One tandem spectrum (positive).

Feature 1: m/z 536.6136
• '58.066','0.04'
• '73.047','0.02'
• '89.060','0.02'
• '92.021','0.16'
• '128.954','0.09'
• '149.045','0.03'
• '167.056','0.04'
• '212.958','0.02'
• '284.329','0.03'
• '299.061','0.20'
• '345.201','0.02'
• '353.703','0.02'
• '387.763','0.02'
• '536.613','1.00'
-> Likely siloxane background ion. Estimated probability 0.95. RT 21.4 min.

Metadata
Organism or sample type: Homo sapiens
Acquired on: Q-Exactive MS
Study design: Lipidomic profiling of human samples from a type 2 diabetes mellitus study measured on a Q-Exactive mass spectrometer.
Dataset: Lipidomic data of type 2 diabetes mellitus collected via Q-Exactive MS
